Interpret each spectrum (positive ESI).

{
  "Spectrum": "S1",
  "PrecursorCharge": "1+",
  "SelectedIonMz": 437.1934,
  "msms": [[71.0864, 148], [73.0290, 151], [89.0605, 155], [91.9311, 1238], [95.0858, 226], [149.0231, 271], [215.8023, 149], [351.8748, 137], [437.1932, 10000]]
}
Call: Ion formula probably C24H30NaO6+. Elutes at 6.8 min.

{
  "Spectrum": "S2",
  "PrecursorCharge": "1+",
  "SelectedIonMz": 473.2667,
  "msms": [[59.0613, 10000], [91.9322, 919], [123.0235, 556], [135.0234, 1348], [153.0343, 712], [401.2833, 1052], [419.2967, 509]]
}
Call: Small ions: 59.0613 C2H7N2+. Ranked ion formulas (unconfirmed): C27H38KN4O+ (80% of fragment height). If right, neutral C27H38N4O, [M+K]+. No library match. Elutes at 6.8 min.

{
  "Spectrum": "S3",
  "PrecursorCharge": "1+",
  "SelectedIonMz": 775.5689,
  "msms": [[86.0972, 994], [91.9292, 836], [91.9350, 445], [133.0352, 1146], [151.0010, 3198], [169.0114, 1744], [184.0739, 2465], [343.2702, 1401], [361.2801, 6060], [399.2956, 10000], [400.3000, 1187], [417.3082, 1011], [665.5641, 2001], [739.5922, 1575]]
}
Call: Losses from the precursor: HCl to 739.5922. Small ions: 86.0972 C5H12N+. No formula scored well. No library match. Elutes at 6.8 min.

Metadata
Species: Homo sapiens
Acquired on: Q-Exactive
Preparation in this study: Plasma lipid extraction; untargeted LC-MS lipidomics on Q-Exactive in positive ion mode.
Clinical group: early-stage lung cancer
Method: positive mode LC-MS, Q-Exactive
Material: plasma
Dataset: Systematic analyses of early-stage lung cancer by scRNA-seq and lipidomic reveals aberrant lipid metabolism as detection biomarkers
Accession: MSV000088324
